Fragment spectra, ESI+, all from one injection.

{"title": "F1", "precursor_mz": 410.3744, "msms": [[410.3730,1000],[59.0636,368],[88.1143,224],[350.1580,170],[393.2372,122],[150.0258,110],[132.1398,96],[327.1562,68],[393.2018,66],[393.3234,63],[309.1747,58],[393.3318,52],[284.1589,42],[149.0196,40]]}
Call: Formula: undetermined. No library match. It comes off at 2.3 min.

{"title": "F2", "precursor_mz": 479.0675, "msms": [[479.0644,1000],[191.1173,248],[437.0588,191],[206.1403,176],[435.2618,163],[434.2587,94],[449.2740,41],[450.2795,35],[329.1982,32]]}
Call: [M+H]+ of C18H19BrN6O5, probably CCN(CC)c1ccc(N=Nc2c(Br)cc([N+](=O)[O-])cc2[N+](=O)[O-])c(NC(C)=O)c1. Likely class: Benzene and substituted derivatives. Estimated probability 0.76. It comes off at 1.3 min.
Possible structures for C18H19BrN6O5 [M+H]+ (probability): CCN(CC)c1ccc(N=Nc2c(Br)cc([N+](=O)[O-])cc2[N+](=O)[O-])c(NC(C)=O)c1: 76%; none of these: 24%
Annotated peaks: 191.1173 C11H15N2O+; 206.1403 C10H16N5+; 437.0588 C16H18BrN6O4+ (loss of C2H2O); 479.0644 C18H20BrN6O5+ precursor

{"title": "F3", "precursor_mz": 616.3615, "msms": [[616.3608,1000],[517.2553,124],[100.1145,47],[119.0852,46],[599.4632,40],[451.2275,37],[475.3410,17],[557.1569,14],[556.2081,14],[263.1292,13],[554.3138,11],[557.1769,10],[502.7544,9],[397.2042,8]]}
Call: Mass differences fit C2H8NO4P to 475.3410. By mass alone: 119.0852 C9H11+. Formula: undetermined. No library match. It comes off at 1.9 min.

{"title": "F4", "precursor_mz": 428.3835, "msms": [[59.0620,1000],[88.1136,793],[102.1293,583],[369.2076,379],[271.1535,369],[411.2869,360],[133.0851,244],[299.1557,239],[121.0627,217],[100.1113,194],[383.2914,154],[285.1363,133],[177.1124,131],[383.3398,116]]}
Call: By mass alone: 100.1113 C6H14N+. Formula: undetermined. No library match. It comes off at 1.9 min.

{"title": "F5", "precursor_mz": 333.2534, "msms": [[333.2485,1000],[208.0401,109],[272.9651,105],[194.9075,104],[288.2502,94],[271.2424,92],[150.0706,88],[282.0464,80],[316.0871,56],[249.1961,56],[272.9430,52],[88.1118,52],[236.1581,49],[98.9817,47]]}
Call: By mass alone: 88.1118 C5H14N+. Formula: undetermined. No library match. It comes off at 0.9 min.

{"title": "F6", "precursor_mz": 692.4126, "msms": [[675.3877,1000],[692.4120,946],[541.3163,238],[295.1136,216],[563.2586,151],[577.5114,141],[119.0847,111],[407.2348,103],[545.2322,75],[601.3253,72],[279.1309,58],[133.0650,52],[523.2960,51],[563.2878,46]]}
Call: Mass differences fit NH3 to 675.3877. Formula: undetermined. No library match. It comes off at 2.5 min.

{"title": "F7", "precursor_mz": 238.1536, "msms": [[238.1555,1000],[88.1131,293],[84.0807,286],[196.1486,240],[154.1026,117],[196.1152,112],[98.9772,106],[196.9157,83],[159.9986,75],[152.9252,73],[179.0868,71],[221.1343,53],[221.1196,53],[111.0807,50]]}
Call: By mass alone: 88.1131 C5H14N+, 84.0807 C5H10N+. Possible markers: 84.0807 (lysine or pipecolate immonium). Formula: undetermined. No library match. It comes off at 1.1 min.

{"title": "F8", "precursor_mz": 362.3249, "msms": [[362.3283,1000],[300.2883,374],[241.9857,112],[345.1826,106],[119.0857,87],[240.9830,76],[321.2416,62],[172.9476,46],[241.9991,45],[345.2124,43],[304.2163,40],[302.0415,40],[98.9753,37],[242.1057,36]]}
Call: By mass alone: 119.0857 C9H11+. Formula: undetermined. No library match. It comes off at 1.1 min.

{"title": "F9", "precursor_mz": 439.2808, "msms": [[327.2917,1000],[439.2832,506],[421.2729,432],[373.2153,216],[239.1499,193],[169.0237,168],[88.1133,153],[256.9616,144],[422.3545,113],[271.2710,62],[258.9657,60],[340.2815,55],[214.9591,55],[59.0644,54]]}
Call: Likely formula C21H43O7P ([M+H]+, ion C21H44O7P+). Estimated probability 0.70. It comes off at 1.5 min.
Possible structures for C21H43O7P [M+H]+ (probability): CCCCCCCCCCCCCCCCC(=O)OCC(O)COP(=O)(O)OC (in silico): 17%; none of these: 83%
Annotated peaks: 327.2917 C20H39O3+; 373.2153 C19H34O5P+ (loss of C2H10O2); 421.2729 C21H42O6P+ (loss of H2O); 439.2832 C21H44O7P+ precursor

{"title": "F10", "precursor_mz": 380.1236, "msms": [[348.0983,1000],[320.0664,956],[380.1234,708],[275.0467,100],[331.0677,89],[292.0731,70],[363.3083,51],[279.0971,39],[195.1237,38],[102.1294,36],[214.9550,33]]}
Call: Tentatively COCCCn1c(=O)c2c(N)c3c(=O)c4ccccc4c(=O)c3c(N)c2c1=O (C20H17N3O5, [M+H]+). Estimated probability 0.59. It comes off at 0.9 min.
Possible structures for C20H17N3O5 [M+H]+ (probability): COCCCn1c(=O)c2c(N)c3c(=O)c4ccccc4c(=O)c3c(N)c2c1=O: 59%; CCC(OC)n1c(=O)c2c(N)c3c(=O)c4ccccc4c(=O)c3c(N)c2c1=O: 5%; COCCCNc1c2c(=O)[nH]c(=O)c2c(N)c2c(=O)c3ccccc3c(=O)c12: 4%; none of these: 32%
Annotated peaks: 320.0664 C17H10N3O4+ (loss of C3H8O); 348.0983 C19H14N3O4+ (loss of CH4O); 380.1234 C20H18N3O5+ precursor

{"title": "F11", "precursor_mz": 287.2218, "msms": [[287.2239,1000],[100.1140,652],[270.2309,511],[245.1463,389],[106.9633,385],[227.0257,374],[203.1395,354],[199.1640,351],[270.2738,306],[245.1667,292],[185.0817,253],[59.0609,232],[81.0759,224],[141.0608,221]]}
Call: By mass alone: 59.0609 C2H7N2+. Formula: undetermined. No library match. It comes off at 1.6 min.

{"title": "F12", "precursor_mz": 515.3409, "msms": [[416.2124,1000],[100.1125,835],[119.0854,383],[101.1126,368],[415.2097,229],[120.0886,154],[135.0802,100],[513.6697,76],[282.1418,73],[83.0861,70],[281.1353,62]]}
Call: By mass alone: 119.0854 C9H11+, 100.1125 C6H14N+, 83.0861 C6H11+. Formula: undetermined. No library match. It comes off at 0.7 min.

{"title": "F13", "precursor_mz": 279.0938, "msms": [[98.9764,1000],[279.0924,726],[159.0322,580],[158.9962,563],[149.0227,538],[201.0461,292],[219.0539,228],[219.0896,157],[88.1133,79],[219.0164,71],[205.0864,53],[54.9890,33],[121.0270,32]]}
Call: Composition C18H16OP+; not identified further. Much of the strong signal is not assigned to this ion. It comes off at 1.5 min.

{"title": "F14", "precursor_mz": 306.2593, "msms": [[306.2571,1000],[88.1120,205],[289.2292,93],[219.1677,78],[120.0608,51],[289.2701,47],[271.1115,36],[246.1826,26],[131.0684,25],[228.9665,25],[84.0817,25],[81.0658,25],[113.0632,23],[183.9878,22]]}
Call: By mass alone: 88.1120 C5H14N+, 84.0817 C5H10N+. Formula: undetermined. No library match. It comes off at 0.9 min.

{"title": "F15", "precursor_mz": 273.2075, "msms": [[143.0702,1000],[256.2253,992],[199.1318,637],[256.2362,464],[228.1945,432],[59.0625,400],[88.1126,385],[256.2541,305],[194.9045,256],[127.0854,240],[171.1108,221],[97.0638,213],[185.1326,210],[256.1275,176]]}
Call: By mass alone: 88.1126 C5H14N+. Formula: undetermined. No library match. It comes off at 1.5 min.

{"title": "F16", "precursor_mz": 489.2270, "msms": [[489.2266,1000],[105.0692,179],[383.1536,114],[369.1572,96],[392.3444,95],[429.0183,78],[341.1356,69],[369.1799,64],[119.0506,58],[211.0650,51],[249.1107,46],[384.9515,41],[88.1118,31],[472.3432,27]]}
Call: By mass alone: 88.1118 C5H14N+. Formula: undetermined. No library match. It comes off at 1.4 min.

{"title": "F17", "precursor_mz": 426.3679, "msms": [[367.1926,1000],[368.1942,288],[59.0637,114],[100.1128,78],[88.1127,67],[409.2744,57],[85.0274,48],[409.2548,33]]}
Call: By mass alone: 100.1128 C6H14N+, 88.1127 C5H14N+. Formula: undetermined. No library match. It comes off at 1.6 min.

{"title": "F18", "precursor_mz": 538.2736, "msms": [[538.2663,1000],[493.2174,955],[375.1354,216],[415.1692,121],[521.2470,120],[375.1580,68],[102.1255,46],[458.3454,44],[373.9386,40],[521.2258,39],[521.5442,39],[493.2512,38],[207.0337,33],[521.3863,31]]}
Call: Mass differences fit NH3 to 521.2470, C2H7N to 493.2174. Tentative formulas, best first: C30H40N3O4S+ (score 0.17, explains 65%). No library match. It comes off at 1.2 min.

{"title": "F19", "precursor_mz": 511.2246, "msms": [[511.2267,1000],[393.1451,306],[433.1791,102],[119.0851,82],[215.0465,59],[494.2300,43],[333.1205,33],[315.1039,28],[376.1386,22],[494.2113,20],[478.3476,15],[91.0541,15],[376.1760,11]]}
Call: Mass differences fit C6H6 to 433.1791. By mass alone: 119.0851 C9H11+. Tentative formulas, best first: C28H35N2O5S+ (score 0.11, explains 75%). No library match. It comes off at 1.0 min.

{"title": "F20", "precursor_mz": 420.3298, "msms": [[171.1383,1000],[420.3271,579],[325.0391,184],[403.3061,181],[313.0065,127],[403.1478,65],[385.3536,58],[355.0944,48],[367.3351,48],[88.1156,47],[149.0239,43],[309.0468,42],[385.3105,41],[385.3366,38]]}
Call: Mass differences fit NH3 to 403.3061. Tentative formulas, best first: C22H46NO6+ (score 0.30, explains 31%). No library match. It comes off at 2.4 min.

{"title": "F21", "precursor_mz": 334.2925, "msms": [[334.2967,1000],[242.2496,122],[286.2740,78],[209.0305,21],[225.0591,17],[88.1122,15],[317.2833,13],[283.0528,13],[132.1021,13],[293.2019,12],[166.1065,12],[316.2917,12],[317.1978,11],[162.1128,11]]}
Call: By mass alone: 88.1122 C5H14N+. Tentative formulas, best first: C18H40NO4+ (score 0.19, explains 42%). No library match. It comes off at 0.8 min.

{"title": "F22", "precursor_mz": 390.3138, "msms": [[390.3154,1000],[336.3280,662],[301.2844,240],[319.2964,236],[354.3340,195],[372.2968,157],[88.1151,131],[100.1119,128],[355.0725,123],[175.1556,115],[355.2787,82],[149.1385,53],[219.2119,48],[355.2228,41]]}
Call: Mass differences fit H2O + NH3 to 355.2787. By mass alone: 149.1385 C5H17N4O+, 100.1119 C6H14N+. Formula: undetermined. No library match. It comes off at 2.4 min.

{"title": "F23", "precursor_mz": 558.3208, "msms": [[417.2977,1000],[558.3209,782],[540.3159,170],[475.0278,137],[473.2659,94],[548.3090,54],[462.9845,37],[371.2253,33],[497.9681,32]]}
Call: Best ion formula, uncertain: C28H49NO8P+. Estimated probability 0.64. It comes off at 2.0 min.
Annotated peaks: 417.2977 C26H41O4+; 473.2659 C24H42O7P+ (loss of C4H7NO); 558.3209 C28H49NO8P+ precursor

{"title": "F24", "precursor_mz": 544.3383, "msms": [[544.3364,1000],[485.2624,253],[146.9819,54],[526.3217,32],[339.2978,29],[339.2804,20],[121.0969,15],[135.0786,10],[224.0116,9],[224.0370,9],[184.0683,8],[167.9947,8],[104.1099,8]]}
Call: Likely formula C26H52NO7P ([M+Na]+, ion C26H52NNaO7P+). This scan alone may not settle the call. Estimated probability 0.90. It comes off at 1.7 min.
Annotated peaks: 146.9819 C2H5NaO4P+; 485.2624 C23H43NaO7P+ (loss of C3H9N); 544.3364 C26H52NNaO7P+ precursor

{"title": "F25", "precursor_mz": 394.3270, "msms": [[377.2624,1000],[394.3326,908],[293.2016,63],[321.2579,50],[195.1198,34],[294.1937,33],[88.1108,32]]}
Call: Composition C22H45NNaO3+; not identified further. This ion alone may not settle the call. It comes off at 1.3 min.

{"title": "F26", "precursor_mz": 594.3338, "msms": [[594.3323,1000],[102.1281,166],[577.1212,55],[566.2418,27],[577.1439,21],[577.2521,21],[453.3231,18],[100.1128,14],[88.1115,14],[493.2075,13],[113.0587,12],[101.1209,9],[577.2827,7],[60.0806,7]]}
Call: By mass alone: 102.1281 C6H16N+, 100.1128 C6H14N+, 88.1115 C5H14N+. Formula: undetermined. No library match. It comes off at 1.2 min.

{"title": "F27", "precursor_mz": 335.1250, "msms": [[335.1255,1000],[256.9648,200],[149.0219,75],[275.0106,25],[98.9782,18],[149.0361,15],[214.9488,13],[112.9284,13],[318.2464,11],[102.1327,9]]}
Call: Best ion formula, uncertain: C19H20NaO4+. It comes off at 1.0 min.

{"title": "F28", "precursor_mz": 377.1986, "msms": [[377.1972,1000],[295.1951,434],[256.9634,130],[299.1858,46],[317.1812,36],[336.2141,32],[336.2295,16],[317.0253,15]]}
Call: Tentative formulas, best first: C20H30N2O3P+ (score 0.30, explains 42%). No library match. It comes off at 2.2 min.

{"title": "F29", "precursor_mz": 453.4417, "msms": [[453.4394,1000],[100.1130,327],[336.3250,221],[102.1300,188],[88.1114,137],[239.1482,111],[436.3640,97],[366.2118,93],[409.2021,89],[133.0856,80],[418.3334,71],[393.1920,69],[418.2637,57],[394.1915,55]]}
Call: By mass alone: 100.1130 C6H14N+, 88.1114 C5H14N+. Formula: undetermined. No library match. It comes off at 1.9 min.

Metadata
Run type: pooled QC
Data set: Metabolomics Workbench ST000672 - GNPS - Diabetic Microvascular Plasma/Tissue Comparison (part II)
